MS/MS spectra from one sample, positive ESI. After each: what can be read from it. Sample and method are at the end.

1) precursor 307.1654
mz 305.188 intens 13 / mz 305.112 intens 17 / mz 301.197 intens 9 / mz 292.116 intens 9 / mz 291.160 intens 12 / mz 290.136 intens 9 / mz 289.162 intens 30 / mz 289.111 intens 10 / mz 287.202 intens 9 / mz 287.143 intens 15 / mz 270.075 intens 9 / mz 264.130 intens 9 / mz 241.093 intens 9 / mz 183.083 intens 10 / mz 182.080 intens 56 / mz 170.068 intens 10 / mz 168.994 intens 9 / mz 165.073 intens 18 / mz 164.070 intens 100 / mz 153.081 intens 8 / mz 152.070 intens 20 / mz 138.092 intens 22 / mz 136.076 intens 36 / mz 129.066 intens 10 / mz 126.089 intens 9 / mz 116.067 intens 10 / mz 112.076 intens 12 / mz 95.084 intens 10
Low-mass fragments fit 136.076 C8H10NO+, 129.066 C5H9N2O2+, 112.076 C6H10NO+. Possible markers: 136.076 (tyrosine immonium). No formula scored well. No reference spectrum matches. Observed at 172 s.

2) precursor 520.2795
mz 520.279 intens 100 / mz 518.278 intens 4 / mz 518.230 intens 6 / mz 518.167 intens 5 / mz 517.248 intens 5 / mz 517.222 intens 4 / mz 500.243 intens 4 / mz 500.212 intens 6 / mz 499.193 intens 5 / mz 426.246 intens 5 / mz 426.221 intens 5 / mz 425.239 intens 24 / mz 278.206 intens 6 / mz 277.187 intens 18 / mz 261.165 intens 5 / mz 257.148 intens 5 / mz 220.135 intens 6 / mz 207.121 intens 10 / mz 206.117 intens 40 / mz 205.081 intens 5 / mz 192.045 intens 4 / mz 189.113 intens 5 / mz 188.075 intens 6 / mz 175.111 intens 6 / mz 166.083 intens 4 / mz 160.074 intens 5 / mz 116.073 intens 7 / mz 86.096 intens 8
Low-mass fragments fit 86.096 C5H12N+. Possible markers: 86.096 (leucine or isoleucine immonium). No formula scored well. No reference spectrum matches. Observed at 172 s.

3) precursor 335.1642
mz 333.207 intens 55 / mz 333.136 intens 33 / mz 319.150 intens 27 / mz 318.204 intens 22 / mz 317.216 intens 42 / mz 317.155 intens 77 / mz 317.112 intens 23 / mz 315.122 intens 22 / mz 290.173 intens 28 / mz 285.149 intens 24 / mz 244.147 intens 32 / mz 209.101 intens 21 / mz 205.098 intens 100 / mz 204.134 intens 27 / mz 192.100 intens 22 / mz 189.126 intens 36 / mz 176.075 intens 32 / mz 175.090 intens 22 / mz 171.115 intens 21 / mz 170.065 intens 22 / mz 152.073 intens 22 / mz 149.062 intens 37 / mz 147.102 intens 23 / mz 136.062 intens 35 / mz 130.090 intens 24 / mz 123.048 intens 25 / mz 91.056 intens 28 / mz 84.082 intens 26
Ion formula probably C14H27N2O5S+. This scan alone may not settle the call. Observed at 172 s.

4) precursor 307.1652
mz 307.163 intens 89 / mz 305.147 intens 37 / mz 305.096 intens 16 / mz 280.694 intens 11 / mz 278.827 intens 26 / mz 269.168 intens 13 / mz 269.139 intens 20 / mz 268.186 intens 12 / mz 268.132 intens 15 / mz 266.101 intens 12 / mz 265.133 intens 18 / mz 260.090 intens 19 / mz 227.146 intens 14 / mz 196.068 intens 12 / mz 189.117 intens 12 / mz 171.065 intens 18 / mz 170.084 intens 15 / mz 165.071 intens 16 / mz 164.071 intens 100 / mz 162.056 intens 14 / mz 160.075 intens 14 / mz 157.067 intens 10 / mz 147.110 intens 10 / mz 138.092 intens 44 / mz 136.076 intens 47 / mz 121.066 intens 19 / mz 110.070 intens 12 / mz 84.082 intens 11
Ion formula probably C16H23N2O4+. Observed at 173 s.

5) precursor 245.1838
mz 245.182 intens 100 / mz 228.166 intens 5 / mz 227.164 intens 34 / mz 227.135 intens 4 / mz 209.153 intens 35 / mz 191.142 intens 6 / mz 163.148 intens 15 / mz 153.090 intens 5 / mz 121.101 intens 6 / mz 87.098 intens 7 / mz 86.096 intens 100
Low-mass fragments fit 86.096 C5H12N+. Possible markers: 86.096 (leucine or isoleucine immonium). No formula scored well. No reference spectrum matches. Observed at 175 s.

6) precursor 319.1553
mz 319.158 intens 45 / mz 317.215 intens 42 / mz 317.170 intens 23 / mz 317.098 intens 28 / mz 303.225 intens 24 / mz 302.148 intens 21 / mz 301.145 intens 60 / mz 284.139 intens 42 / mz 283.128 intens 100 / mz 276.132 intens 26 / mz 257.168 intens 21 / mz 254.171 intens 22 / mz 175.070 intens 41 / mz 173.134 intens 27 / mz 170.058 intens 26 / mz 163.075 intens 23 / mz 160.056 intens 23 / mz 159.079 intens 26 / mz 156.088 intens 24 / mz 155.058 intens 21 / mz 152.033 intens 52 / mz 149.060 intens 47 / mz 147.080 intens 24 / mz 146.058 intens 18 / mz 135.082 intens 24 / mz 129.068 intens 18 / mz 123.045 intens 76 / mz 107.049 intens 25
The ion is C18H23O5+. This scan alone may not settle the call. Observed at 175 s.

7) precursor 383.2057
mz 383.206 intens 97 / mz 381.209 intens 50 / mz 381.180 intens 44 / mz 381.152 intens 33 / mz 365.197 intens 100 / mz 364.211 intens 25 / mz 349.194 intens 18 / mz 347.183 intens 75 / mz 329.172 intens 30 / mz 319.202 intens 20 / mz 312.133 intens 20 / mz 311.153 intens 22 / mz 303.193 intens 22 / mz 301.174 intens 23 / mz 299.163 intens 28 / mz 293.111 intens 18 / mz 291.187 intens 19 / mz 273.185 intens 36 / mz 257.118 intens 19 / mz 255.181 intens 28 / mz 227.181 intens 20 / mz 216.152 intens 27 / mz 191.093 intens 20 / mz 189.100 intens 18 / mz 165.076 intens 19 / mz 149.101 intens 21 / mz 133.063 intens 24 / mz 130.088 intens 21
Ion formula probably C20H31O7+. Observed at 177 s.

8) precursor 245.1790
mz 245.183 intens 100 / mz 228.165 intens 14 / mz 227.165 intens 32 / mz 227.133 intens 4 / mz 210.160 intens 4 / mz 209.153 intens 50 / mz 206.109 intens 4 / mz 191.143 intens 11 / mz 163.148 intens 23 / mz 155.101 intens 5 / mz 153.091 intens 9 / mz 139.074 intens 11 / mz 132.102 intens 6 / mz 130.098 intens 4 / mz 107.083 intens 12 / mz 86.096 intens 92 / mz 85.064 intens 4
No formula scored well. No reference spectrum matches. Observed at 177 s.

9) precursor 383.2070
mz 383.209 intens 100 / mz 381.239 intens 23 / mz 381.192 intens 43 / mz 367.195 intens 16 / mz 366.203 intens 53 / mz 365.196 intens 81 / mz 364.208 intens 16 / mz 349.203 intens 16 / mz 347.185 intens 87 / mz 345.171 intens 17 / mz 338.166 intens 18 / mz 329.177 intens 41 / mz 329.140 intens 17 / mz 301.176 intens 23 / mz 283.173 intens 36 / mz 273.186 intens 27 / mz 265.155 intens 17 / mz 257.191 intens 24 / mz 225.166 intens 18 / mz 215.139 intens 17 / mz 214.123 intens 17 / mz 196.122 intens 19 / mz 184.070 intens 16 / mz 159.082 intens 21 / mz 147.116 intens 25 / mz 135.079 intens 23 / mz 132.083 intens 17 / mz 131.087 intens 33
Mass differences fit H2O to 365.196, 2 H2O to 347.185. No formula scored well. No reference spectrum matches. Observed at 177 s.

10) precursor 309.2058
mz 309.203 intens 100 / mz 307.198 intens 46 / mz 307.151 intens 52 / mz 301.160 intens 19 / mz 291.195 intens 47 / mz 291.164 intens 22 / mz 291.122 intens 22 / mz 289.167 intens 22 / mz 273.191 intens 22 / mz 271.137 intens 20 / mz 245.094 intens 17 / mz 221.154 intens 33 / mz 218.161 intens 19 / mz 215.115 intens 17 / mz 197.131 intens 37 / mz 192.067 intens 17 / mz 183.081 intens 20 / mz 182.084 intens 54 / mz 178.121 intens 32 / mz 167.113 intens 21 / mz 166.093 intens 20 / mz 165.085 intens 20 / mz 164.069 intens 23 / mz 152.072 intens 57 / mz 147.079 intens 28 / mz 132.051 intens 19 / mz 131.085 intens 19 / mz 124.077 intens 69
Mass differences fit H2O to 291.195. No formula scored well. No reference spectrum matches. Observed at 178 s.

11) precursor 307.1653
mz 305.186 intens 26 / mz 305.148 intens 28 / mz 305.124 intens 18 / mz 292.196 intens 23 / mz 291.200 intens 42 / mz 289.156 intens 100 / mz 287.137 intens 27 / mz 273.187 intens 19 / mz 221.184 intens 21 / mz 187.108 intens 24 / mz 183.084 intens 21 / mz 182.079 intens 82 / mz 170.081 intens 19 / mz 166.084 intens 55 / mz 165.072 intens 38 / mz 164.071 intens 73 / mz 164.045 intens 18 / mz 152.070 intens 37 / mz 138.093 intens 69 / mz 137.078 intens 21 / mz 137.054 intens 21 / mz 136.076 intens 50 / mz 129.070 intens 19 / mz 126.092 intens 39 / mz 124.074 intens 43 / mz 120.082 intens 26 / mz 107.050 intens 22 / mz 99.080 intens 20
Mass differences fit H2O to 289.156. Low-mass fragments fit 136.076 C8H10NO+, 129.070 C10H9+. Possible markers: 136.076 (tyrosine immonium). No formula scored well. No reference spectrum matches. Observed at 178 s.

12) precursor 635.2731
mz 633.315 intens 37 / mz 633.243 intens 27 / mz 632.306 intens 15 / mz 632.237 intens 16 / mz 619.271 intens 50 / mz 617.280 intens 17 / mz 593.292 intens 17 / mz 592.287 intens 31 / mz 591.282 intens 87 C32H39N4O7+ (loss of CO2) / mz 478.197 intens 26 C26H28N3O6+ (loss of C7H11NO3) / mz 452.219 intens 66 / mz 451.206 intens 27 C32H25N3+• / mz 450.202 intens 25 C25H28N3O5+ (loss of C8H11NO4) / mz 339.135 intens 15 C22H17N3O+• / mz 338.122 intens 17 C16H20NO7+ / mz 337.117 intens 23 C19H17N2O4+ / mz 314.157 intens 17 / mz 313.126 intens 20 C13H19N3O6+• / mz 312.140 intens 17 C10H22N3O8+ / mz 311.131 intens 24 C22H17NO+• / mz 309.211 intens 16 / mz 307.167 intens 19 C19H21N3O+• / mz 305.152 intens 100 C19H19N3O+• / mz 287.141 intens 27 C19H17N3+• / mz 270.145 intens 16 C12H20N3O4+ / mz 148.073 intens 27 / mz 140.068 intens 30 / mz 122.059 intens 34 C7H8NO+
Ion formula probably C33H39N4O9+. This scan alone may not settle the call. Observed at 179 s.

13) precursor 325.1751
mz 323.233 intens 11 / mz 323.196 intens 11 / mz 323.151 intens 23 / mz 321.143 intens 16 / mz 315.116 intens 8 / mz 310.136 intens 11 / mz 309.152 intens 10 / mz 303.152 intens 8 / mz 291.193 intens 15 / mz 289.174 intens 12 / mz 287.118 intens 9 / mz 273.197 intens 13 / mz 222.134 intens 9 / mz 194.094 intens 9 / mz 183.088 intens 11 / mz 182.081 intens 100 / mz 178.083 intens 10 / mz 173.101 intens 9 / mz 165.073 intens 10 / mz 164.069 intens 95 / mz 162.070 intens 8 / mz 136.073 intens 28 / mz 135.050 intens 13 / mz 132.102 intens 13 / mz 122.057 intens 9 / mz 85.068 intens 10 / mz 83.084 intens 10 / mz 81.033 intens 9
Ion formula probably C16H25N2O5+. Another ion of the same compound would help confirm this. Observed at 180 s.

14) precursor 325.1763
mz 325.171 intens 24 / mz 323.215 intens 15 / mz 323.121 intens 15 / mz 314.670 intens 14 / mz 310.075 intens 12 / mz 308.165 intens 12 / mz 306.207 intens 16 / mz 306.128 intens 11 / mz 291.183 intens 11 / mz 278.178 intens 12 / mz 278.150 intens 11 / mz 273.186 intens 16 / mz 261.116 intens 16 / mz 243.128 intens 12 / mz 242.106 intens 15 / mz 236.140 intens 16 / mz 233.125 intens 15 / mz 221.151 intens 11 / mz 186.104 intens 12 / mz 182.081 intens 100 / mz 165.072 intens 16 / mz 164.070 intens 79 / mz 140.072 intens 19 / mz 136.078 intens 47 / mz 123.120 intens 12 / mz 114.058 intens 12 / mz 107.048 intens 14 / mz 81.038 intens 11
Ion formula probably C16H25N2O5+. Another ion of the same compound would help confirm this. Observed at 181 s.

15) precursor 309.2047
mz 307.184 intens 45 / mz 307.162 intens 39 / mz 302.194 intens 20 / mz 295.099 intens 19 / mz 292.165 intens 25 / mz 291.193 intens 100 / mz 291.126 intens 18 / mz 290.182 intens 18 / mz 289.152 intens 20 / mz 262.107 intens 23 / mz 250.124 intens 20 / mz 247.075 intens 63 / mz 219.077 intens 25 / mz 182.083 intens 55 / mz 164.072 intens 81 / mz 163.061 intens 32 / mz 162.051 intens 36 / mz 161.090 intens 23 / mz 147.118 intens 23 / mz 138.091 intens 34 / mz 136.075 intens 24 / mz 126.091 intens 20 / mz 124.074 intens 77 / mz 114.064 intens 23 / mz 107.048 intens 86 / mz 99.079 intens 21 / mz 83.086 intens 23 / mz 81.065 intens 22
Low-mass fragments fit 83.086 C6H11+. No formula scored well. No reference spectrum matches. Observed at 181 s.

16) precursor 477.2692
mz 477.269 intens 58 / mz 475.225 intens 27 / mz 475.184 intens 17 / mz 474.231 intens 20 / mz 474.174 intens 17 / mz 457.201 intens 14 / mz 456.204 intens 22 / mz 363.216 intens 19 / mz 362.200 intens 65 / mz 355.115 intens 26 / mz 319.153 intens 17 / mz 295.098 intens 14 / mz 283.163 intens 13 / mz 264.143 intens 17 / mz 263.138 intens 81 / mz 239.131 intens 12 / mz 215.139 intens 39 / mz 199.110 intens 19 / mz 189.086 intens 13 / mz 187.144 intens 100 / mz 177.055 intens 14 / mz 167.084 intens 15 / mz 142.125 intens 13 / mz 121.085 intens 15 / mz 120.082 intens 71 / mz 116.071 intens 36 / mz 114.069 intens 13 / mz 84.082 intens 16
Ion formula probably C24H37N4O6+. This scan alone may not settle the call. Observed at 181 s.

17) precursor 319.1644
mz 319.165 intens 100 precursor / mz 317.157 intens 3 / mz 317.102 intens 2 / mz 303.168 intens 3 / mz 302.154 intens 3 / mz 301.155 intens 19 C17H21N2O3+ (loss of H2O) / mz 301.122 intens 6 / mz 283.138 intens 4 / mz 281.116 intens 3 / mz 273.130 intens 3 / mz 257.164 intens 14 C16H21N2O+ (loss of CH2O3) / mz 256.132 intens 4 C16H18NO2+ (loss of CH5NO2) / mz 247.142 intens 4 / mz 246.137 intens 10 C14H18N2O2+• / mz 241.132 intens 4 C12H19NO4+• / mz 227.119 intens 6 C14H15N2O+ (loss of C3H8O3) / mz 205.095 intens 3 / mz 203.114 intens 2 / mz 196.096 intens 6 C10H14NO3+ (loss of C7H9NO) / mz 186.088 intens 3 / mz 176.104 intens 3 / mz 173.132 intens 3 C13H17+ (loss of C4H6N2O4) / mz 152.073 intens 2 / mz 137.074 intens 3 / mz 136.073 intens 3 / mz 123.042 intens 2 / mz 120.083 intens 3 / mz 86.097 intens 5 C5H12N+
Ion C17H23N2O4+, likely [M+H]+ of C17H22N2O4; structure open. This scan alone may not settle the call. Observed at 182 s.

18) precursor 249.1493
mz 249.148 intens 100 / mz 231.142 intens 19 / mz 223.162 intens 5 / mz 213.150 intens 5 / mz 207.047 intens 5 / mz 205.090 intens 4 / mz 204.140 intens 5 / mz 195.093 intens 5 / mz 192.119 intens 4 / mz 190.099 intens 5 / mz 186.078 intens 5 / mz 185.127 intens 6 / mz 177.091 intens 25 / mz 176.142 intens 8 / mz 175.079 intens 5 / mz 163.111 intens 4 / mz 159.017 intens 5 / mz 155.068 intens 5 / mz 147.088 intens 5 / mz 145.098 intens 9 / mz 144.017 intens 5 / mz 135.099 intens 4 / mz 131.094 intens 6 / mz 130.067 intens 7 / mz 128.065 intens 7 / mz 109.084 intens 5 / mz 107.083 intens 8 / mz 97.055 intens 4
The ion is C15H21O3+. This scan alone may not settle the call. Observed at 182 s.

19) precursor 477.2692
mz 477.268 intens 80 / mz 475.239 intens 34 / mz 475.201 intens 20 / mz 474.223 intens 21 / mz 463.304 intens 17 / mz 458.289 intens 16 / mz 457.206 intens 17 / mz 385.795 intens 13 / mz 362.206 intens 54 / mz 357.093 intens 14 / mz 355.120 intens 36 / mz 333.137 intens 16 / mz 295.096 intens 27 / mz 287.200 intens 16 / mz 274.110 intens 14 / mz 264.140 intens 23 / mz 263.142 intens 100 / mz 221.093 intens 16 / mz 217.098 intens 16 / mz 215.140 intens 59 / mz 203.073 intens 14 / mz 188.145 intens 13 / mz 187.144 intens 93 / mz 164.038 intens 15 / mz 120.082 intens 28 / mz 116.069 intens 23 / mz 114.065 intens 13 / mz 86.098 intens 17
Ion formula probably C24H37N4O6+. This scan alone may not settle the call. Observed at 182 s.

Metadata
Sample origin: Mus musculus
Acquired on: maXis
Material: feces
Method: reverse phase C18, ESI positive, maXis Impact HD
Antibiotics: none
Treatment: normal chow diet
Strain: FVB
Extract: ethanol-water (9:1)
Time: 4 months
Health: no IgA
Study: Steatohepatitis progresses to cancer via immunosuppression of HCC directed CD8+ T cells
